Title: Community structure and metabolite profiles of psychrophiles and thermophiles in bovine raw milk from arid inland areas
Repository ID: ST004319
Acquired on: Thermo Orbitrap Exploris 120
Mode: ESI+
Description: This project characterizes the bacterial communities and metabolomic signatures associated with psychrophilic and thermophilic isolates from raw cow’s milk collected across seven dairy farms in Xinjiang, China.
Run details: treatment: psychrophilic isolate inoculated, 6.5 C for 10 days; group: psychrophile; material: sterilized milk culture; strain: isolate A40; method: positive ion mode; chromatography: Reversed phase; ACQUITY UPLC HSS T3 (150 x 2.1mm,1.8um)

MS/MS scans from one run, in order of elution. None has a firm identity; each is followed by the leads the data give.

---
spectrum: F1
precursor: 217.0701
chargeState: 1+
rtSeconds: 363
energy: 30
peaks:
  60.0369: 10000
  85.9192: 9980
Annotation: Ion formula probably C8H10N4NaO2+. Another ion of the same compound would help confirm this.

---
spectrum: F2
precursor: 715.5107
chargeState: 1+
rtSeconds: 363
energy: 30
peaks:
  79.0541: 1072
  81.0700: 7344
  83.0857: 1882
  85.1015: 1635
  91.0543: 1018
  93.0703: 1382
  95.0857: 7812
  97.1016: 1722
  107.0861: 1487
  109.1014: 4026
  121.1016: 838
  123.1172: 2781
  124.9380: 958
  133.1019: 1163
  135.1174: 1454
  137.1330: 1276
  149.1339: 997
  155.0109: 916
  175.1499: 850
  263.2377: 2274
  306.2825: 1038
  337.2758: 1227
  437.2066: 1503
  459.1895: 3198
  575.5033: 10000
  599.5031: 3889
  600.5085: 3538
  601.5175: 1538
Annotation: Tentatively the lipid PA 36:4 (C39H69O8P, [M+NH4]+). The selected precursor is its M+1 isotope peak.

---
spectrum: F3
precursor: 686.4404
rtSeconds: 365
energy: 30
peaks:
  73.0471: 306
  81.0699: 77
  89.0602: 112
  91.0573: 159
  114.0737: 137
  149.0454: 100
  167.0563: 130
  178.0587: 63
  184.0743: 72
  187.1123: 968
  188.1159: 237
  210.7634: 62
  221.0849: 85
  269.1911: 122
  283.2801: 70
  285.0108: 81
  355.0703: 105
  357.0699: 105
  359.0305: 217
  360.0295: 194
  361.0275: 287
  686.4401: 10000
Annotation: Fragments with one fitting formula: 167.0563 C6H7N4O2+, 89.0602 C4H9O2+, 81.0699 C6H9+.

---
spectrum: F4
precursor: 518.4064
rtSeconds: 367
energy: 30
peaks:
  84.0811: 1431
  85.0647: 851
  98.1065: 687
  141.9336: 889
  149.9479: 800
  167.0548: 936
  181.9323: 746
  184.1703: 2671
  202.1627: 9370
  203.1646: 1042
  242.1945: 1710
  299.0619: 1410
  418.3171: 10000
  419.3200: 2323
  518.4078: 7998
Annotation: Fragments with one fitting formula: 85.0647 C5H9O+, 84.0811 C5H10N+.

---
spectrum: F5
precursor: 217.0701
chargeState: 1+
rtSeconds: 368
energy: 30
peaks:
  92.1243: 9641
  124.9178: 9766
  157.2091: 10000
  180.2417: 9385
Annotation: Ion formula probably C8H10N4NaO2+. Another ion of the same compound would help confirm this. The spectrum may be mixed.

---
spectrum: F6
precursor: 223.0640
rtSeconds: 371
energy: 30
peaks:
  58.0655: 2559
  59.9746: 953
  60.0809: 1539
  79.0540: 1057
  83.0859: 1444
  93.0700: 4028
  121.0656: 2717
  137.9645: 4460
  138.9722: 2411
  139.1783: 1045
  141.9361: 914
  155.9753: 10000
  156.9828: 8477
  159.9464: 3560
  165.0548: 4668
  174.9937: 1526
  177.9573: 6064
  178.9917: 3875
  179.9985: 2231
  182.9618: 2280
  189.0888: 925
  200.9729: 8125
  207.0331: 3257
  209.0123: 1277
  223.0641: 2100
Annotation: Reads as metal adduct ion.

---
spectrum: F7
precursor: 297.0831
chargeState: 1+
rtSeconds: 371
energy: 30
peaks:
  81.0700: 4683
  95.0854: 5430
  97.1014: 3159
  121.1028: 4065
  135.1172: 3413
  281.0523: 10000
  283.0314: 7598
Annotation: Reads as siloxane background ion.

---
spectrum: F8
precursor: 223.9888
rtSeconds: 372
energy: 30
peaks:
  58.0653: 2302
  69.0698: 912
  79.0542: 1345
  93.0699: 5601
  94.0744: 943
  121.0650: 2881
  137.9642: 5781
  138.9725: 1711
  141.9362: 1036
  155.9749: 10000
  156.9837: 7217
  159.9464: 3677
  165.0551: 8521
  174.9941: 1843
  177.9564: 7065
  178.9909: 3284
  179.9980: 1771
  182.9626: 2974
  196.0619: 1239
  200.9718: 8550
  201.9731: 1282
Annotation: Reads as inorganic or metal-containing ion. This scan alone may not settle the call.

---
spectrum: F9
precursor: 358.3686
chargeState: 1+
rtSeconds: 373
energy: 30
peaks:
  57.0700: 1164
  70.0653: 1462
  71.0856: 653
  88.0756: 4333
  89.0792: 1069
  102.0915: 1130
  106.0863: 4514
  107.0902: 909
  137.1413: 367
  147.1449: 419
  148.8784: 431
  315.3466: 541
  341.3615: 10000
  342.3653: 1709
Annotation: The ion is C22H48NO2+. Much of the strong signal is not assigned to this ion.

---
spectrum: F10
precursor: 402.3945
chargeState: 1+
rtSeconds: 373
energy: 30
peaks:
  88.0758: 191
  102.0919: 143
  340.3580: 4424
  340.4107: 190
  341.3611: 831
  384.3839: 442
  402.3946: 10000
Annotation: Tentatively 2-[2-(2-hydroxyethoxy)ethyl-octadecylamino]ethanol, CCCCCCCCCCCCCCCCCCN(CCO)CCOCCO or a related isomer (C24H51NO3, [M+H]+). Class: Organonitrogen compounds.
Peak formulas, by exact mass: 88.0758 C4H10NO+ | 340.3580 C22H46NO+ (loss of C2H6O2) | 384.3839 C24H50NO2+ (loss of H2O) | 402.3946 C24H52NO3+ precursor
Possible structures for C24H51NO3 [M+H]+ (probability): 2-[2-(2-hydroxyethoxy)ethyl-octadecylamino]ethanol, CCCCCCCCCCCCCCCCCCN(CCO)CCOCCO: 69% | not listed: 31%

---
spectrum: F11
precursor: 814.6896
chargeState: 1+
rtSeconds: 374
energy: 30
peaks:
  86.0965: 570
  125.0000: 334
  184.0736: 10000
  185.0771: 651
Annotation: Lipid SM 42:2;O2 (C47H93N2O6P, [M+H]+); chains and positions are not fixed. The selected precursor is its M+1 isotope peak.

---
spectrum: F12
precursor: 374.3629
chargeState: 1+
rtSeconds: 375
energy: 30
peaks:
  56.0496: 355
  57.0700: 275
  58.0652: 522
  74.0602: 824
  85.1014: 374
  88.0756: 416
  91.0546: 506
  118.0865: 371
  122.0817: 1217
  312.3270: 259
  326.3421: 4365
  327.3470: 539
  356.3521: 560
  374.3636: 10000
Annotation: Tentatively N,N-bis(2-hydroxyethyl)octadecan-1-amine oxide, CCCCCCCCCCCCCCCCCC[N+]([O-])(CCO)CCO or a related isomer (C22H47NO3, [M+H]+). Class: Organonitrogen compounds.
Peak formulas, by exact mass: 56.0496 C3H6N+ | 57.0700 C4H9+ | 58.0652 C3H8N+ | 74.0602 C3H8NO+ | 85.1014 C6H13+ | 88.0756 C4H10NO+ | 91.0546 C7H7+ | 118.0865 C5H12NO2+ | 122.0817 C4H12NO3+ | 312.3270 C20H42NO+ (loss of C2H6O2) | 326.3421 C21H44NO+ (loss of CH4O2) | 356.3521 C22H46NO2+ (loss of H2O) | 374.3636 C22H48NO3+ precursor
Possible structures for C22H47NO3 [M+H]+ (probability): N,N-bis(2-hydroxyethyl)octadecan-1-amine oxide, CCCCCCCCCCCCCCCCCC[N+]([O-])(CCO)CCO: 59% | not listed: 41%

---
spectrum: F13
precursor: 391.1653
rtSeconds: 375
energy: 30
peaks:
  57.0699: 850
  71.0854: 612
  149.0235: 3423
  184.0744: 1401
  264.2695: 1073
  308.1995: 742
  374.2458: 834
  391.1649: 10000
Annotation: Fragments with one fitting formula: 71.0854 C5H11+, 57.0699 C4H9+.

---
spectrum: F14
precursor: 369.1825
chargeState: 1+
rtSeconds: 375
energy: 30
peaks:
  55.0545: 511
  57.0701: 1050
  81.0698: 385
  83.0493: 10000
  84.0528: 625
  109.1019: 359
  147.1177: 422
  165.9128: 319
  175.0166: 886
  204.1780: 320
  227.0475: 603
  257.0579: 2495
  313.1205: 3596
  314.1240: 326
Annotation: Ion formula probably C19H30O5P+.
Peak formulas, by exact mass: 55.0545 C4H7+ | 57.0701 C4H9+ | 83.0493 C5H7O+ | 147.1177 C11H15+ | 175.0166 C6H8O4P+ | 227.0475 C10H12O4P+ | 257.0579 C11H14O5P+ | 313.1205 C15H22O5P+ (loss of C4H8)
Possible structures for C19H29O5P [M+H]+ (probability): CC(C)(C)c1ccc(OP2(=O)OCC3(COC3)CO2)c(C(C)(C)C)c1 (in silico): 14% | not listed: 86%

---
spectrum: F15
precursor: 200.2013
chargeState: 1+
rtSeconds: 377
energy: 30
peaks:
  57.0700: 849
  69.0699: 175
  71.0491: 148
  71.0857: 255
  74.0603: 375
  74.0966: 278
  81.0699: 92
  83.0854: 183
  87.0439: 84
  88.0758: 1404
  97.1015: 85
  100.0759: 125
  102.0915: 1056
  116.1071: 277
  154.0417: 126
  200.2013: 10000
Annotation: Likely Dodecanamide, CCCCCCCCCCCC(N)=O or a close isomer (C12H25NO, [M+H]+). Class: Fatty Acyls.
Peak formulas, by exact mass: 57.0700 C4H9+ | 69.0699 C5H9+ | 71.0491 C4H7O+ | 71.0857 C5H11+ | 74.0603 C3H8NO+ | 74.0966 C4H12N+ | 81.0699 C6H9+ | 83.0854 C6H11+ | 88.0758 C4H10NO+ | 97.1015 C7H13+ | 100.0759 C5H10NO+ | 102.0915 C5H12NO+ (loss of C7H14) | 116.1071 C6H14NO+ (loss of C6H12) | 200.2013 C12H26NO+ precursor
Possible structures for C12H25NO [M+H]+ (probability): Dodecanamide, CCCCCCCCCCCC(N)=O: 76% | not listed: 24%

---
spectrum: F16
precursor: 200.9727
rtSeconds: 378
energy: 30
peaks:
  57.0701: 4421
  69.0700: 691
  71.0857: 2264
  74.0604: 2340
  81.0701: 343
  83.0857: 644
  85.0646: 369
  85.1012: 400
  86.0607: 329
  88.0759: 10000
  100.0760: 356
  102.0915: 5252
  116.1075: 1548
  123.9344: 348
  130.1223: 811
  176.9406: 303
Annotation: Unassigned. The spectrum may be mixed.

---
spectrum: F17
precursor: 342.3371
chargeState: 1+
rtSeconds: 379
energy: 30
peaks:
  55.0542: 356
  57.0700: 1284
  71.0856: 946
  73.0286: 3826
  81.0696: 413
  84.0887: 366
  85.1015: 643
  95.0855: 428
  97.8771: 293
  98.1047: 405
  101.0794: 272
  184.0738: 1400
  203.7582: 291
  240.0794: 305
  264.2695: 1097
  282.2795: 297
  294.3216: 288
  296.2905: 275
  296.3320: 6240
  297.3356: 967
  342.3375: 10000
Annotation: Tentatively 2-(octadecylamino)propanoic acid, CCCCCCCCCCCCCCCCCCNC(C)C(=O)O or a related isomer (C21H43NO2, [M+H]+). Class: Carboxylic acids and derivatives.
Peak formulas, by exact mass: 55.0542 C4H7+ | 57.0700 C4H9+ | 71.0856 C5H11+ | 73.0286 C3H5O2+ | 81.0696 C6H9+ | 85.1015 C6H13+ | 95.0855 C7H11+ | 264.2695 C18H34N+ (loss of C3H10O2) | 282.2795 C18H36NO+ (loss of C3H8O) | 296.3320 C20H42N+ (loss of CH2O2) | 342.3375 C21H44NO2+ precursor

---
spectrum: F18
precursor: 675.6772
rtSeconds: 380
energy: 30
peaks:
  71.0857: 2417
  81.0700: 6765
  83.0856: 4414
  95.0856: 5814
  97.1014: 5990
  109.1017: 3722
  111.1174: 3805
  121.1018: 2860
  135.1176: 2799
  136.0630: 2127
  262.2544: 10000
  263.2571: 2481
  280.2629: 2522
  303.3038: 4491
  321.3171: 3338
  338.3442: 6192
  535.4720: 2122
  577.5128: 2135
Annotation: Ion formula probably C44H87N2O2+.
Peak formulas, by exact mass: 71.0857 C5H11+ | 81.0700 C6H9+ | 83.0856 C6H11+ | 95.0856 C7H11+ | 97.1014 C7H13+ | 109.1017 C8H13+ | 111.1174 C8H15+ | 121.1018 C9H13+ | 135.1176 C10H15+ | 262.2544 C18H32N+

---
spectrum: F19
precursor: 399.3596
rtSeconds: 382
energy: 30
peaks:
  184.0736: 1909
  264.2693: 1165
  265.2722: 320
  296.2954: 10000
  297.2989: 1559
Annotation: Likely pendecamaine, CCCCCCCCCCCCCCCC(=O)NCCC[N+](C)(C)CC(=O)[O-] or a close isomer (C23H46N2O3, [M+H]+).
Peak formulas, by exact mass: 264.2693 C18H34N+ | 296.2954 C19H38NO+
Possible structures for C23H46N2O3 [M+H]+ (probability): pendecamaine, CCCCCCCCCCCCCCCC(=O)NCCC[N+](C)(C)CC(=O)[O-]: 81% | not listed: 19%
